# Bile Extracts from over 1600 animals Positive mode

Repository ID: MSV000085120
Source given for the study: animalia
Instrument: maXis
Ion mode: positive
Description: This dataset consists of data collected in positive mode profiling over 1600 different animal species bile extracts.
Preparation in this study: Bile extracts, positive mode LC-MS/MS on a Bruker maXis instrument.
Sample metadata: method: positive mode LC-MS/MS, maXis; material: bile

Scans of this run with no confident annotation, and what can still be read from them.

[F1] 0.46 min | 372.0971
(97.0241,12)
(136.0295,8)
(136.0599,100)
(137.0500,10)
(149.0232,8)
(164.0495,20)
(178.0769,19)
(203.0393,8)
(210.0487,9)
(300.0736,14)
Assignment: Not annotated.

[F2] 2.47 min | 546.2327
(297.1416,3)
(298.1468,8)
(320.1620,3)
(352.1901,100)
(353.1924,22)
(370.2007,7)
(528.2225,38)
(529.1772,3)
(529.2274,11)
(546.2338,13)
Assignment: Ion C28H36NO10+, likely [M+H]+ of C28H35NO10; structure open. Class: Phenanthrenes and derivatives. (p = 0.88).
Assigned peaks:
546.2338 C28H36NO10+ (precursor)
528.2225 C28H34NO9+ (H2O lost)
370.2007 C22H28NO4+
352.1901 C22H26NO3+
298.1468 C11H24NO8+

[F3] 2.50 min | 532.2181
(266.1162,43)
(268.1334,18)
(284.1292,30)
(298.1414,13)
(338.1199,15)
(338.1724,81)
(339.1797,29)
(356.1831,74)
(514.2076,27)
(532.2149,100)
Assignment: Best ion formula, uncertain: C27H34NO10+. (p = 0.89).
Assigned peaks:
532.2149 C27H34NO10+ (precursor)
514.2076 C27H32NO9+ (H2O lost)
356.1831 C21H26NO4+
339.1797 C18H27O6+
338.1724 C21H24NO3+
338.1199 C16H20NO7+
298.1414 C18H20NO3+
268.1334 C17H18NO2+
266.1162 C17H16NO2+
